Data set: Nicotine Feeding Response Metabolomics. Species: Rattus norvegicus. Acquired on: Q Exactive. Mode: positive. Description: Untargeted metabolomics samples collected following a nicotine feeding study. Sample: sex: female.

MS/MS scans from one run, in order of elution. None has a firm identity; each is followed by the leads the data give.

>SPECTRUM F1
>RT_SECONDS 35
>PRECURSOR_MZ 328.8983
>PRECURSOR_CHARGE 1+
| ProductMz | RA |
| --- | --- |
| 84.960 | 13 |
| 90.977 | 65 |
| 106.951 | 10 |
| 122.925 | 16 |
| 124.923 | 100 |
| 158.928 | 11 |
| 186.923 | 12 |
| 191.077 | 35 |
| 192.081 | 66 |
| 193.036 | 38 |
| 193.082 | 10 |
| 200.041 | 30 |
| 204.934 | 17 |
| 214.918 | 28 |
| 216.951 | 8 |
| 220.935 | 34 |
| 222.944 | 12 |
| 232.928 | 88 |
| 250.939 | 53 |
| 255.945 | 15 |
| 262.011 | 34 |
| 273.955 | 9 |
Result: Likely inorganic or metal-containing ion.

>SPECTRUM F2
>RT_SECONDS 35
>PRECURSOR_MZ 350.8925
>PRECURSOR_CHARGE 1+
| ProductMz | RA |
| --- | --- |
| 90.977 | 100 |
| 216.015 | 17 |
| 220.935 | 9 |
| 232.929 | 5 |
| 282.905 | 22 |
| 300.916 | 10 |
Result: Likely inorganic or metal-containing ion.

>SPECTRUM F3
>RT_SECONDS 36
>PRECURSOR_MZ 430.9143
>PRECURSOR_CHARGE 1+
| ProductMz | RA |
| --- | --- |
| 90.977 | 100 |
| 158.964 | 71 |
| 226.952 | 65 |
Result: Likely salt cluster ion: C6H6O12Na7+.

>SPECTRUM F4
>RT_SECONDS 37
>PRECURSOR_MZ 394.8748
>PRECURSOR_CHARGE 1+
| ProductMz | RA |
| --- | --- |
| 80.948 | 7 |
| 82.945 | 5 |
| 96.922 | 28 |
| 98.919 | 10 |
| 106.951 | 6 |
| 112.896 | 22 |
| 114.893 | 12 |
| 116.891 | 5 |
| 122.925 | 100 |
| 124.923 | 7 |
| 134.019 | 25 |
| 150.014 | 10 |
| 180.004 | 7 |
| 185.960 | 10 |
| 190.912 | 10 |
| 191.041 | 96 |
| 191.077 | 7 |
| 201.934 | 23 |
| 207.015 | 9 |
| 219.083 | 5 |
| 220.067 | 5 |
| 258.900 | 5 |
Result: Likely inorganic or metal-containing ion. This scan alone may not settle the call.

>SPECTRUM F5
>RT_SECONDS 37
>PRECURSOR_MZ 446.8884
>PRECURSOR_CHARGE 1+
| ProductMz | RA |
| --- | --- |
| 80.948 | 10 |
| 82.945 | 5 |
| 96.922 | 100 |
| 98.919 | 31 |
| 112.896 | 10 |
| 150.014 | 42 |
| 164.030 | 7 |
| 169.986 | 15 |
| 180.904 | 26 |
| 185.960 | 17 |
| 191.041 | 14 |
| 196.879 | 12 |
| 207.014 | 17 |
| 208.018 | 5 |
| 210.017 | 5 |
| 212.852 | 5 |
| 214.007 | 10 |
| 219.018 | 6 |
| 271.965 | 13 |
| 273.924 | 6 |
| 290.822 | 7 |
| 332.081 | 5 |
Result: Likely inorganic or metal-containing ion.

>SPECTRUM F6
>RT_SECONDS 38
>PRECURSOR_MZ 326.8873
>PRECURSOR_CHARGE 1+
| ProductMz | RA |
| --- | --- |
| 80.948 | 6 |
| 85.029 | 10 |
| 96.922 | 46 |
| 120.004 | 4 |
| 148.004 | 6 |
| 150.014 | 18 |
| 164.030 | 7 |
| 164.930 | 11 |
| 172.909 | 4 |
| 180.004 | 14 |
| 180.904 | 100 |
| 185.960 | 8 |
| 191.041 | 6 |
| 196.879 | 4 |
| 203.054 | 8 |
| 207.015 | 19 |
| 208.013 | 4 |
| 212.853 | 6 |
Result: Likely inorganic or metal-containing ion.

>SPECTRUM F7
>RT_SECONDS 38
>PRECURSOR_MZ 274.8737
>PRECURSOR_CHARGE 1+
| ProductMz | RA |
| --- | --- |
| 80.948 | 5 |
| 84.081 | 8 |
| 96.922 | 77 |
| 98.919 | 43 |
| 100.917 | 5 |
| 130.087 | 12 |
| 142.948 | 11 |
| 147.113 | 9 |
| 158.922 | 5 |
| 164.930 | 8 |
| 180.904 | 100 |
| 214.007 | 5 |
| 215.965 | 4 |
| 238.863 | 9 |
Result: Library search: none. No confident formula.

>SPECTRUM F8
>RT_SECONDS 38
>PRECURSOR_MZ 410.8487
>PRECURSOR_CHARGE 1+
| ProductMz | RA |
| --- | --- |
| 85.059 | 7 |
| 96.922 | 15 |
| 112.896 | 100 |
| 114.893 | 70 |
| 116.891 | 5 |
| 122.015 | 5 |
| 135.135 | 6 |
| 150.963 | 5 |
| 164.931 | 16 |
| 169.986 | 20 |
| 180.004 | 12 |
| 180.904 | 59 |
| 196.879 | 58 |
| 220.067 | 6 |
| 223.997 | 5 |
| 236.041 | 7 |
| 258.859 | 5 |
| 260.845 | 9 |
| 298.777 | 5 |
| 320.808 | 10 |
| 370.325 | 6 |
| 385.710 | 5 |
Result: Likely inorganic or metal-containing ion.

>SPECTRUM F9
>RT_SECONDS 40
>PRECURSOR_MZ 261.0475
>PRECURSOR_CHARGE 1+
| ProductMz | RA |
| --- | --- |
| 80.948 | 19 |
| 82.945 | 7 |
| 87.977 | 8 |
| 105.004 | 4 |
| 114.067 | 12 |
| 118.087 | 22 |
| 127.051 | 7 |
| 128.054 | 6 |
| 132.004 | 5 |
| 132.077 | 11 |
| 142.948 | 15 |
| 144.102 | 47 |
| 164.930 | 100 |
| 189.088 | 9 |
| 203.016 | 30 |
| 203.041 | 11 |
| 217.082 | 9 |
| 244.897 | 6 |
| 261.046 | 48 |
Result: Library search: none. No confident formula. Low-mass fragments fit 127.051 C5H7N2O2+.

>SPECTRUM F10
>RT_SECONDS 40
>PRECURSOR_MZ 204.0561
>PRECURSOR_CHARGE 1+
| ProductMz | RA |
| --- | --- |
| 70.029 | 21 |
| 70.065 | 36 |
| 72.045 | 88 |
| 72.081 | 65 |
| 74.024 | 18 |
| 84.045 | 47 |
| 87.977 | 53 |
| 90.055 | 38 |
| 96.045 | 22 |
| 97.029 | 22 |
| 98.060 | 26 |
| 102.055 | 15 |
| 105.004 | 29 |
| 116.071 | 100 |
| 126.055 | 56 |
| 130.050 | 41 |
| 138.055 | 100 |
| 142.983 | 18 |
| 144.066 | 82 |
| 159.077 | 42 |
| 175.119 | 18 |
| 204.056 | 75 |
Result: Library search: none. No confident formula. Low-mass fragments fit 159.077 C6H11N2O3+, 144.066 C6H10NO3+, 130.050 C5H8NO3+, 126.055 C6H8NO2+.

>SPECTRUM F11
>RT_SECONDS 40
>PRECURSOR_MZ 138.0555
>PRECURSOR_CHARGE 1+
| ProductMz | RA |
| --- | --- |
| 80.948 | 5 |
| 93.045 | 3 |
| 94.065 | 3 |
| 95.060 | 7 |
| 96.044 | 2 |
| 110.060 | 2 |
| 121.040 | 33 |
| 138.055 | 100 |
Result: Ion formula probably C7H8NO2+.

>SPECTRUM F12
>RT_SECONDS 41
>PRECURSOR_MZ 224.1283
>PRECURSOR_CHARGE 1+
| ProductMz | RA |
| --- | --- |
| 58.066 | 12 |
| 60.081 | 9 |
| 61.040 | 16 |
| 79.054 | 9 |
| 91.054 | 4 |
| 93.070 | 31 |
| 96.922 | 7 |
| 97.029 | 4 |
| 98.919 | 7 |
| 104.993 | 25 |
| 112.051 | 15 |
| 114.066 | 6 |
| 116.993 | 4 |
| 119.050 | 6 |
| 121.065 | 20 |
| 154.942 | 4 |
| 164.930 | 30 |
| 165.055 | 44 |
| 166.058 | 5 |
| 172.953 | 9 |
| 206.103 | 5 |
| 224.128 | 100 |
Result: Ion formula probably C12H18NO3+.
Fragment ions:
- 58.066: C3H8N+
- 60.081: C3H10N+
- 79.054: C6H7+
- 91.054: C7H7+
- 93.070: C7H9+
- 97.029: C5H5O2+
- 119.050: C8H7O+
- 121.065: C8H9O+
- 165.055: C9H9O3+ loss of C3H9N
- 224.128: C12H18NO3+ (precursor)

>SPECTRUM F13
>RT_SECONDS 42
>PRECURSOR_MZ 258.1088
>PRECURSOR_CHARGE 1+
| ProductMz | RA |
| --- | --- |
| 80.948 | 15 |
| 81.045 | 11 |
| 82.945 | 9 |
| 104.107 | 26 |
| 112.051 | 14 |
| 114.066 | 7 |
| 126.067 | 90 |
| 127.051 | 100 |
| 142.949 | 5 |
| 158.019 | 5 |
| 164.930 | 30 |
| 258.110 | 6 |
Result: Ion formula probably C10H16N3O5+.
Fragment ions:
- 81.045: C4H5N2+
- 112.051: C4H6N3O+
- 114.066: C4H8N3O+
- 126.067: C5H8N3O+
- 127.051: C5H7N2O2+
- 258.110: C10H16N3O5+ (precursor)
Candidates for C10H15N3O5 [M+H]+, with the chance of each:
- 5-Methylcytidine, Cc1cn(C2OC(CO)C(O)C2O)c(=O)nc1N (30%)
- Cc1c(C(N)=O)ncn1C1OC(CO)C(O)C1O (4%)
- something else (66%)

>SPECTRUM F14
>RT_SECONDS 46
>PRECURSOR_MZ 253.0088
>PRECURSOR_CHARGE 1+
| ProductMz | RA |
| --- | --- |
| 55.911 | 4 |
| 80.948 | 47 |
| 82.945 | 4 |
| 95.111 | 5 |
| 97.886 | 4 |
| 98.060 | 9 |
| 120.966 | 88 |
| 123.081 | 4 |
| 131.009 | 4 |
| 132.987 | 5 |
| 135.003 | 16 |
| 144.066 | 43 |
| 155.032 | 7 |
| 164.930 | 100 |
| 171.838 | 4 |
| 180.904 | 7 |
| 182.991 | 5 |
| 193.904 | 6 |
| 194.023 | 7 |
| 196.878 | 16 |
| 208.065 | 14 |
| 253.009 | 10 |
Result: Likely inorganic or metal-containing ion.

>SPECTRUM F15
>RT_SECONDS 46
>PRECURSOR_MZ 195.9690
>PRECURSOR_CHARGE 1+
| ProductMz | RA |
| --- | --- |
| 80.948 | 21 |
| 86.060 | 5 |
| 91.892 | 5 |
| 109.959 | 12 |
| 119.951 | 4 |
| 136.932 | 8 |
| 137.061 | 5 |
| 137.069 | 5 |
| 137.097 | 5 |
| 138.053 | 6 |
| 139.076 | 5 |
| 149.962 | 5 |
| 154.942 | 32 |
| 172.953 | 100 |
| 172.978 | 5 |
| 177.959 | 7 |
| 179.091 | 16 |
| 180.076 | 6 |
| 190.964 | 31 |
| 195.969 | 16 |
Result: Likely inorganic or metal-containing ion.

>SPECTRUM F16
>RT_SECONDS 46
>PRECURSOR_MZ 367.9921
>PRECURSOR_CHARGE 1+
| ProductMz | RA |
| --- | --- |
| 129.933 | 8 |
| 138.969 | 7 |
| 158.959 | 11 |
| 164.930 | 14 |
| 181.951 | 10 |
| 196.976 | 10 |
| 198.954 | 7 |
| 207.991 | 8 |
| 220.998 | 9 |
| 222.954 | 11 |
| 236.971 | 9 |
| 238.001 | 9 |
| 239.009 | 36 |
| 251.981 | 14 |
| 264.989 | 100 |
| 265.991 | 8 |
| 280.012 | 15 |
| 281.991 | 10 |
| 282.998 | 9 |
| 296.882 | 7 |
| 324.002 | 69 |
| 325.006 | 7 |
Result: Likely metal adduct ion.

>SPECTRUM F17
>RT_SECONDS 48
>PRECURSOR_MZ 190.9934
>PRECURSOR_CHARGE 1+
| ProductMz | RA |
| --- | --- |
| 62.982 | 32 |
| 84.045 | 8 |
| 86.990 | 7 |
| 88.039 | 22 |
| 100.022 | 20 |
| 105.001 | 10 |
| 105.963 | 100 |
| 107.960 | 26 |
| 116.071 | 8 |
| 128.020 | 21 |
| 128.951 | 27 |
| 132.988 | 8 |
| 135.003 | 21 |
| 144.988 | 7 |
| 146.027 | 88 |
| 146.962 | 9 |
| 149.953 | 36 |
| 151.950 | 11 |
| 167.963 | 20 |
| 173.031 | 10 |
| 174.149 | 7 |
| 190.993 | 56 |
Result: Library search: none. No confident formula.

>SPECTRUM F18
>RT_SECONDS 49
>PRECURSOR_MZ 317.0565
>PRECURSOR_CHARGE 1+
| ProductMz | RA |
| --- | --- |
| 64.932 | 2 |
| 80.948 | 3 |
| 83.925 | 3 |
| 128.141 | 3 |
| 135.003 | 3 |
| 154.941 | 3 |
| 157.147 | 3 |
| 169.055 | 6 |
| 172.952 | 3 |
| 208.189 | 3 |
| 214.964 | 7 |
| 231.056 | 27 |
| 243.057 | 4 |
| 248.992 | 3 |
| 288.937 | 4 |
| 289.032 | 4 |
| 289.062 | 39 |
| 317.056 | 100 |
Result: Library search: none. Formula candidates: C10H13N4O6S+ 0.09. Losses from the precursor: CO to 289.062, C2H2O3 to 243.057, C3H2O3 to 231.056.

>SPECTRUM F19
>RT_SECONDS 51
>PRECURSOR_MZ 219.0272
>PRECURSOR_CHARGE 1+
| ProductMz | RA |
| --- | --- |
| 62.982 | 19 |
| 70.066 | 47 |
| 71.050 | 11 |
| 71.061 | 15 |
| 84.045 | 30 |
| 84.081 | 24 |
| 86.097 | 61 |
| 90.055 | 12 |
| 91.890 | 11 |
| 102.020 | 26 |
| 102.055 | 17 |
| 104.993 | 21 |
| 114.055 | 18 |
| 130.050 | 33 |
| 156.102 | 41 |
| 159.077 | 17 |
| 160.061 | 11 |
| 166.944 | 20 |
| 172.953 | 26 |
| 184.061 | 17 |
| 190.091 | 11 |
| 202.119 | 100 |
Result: Likely inorganic or metal-containing ion. This scan alone may not settle the call.

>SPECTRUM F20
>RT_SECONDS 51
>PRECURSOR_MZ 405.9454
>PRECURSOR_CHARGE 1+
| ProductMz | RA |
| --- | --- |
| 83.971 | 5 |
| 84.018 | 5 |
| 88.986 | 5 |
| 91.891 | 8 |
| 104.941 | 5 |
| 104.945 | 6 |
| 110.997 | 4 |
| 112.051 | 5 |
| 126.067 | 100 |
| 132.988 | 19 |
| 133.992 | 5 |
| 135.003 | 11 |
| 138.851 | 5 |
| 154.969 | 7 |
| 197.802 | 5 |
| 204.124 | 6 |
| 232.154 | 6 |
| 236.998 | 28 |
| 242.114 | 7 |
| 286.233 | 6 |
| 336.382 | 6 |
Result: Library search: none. No confident formula. Low-mass fragments fit 126.067 C5H8N3O+, 112.051 C4H6N3O+.

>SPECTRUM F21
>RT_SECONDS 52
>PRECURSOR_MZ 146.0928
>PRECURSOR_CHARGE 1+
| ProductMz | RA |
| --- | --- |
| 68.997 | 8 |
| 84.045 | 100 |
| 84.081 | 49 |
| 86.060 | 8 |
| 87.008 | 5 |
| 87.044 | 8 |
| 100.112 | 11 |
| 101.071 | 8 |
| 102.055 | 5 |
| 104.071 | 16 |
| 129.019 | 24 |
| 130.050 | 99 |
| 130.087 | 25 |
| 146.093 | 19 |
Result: Ion C5H12N3O2+, likely [M+H]+ of C5H11N3O2; structure open.

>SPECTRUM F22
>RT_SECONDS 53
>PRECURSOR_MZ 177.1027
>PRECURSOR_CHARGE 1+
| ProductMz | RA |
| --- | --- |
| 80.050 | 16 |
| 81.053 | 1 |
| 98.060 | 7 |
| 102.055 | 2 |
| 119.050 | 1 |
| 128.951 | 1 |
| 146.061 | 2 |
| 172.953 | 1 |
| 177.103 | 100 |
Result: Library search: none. Formula candidates: C10H13N2O+ 0.88. The first would be C10H12N2O as [M+H]+. Assuming C10H13N2O+: assigned ions: 146.061 C9H8NO+, 119.050 C8H7O+, 98.060 C5H8NO+, 80.050 C5H6N+. Losses from the precursor: CH5N to 146.061.
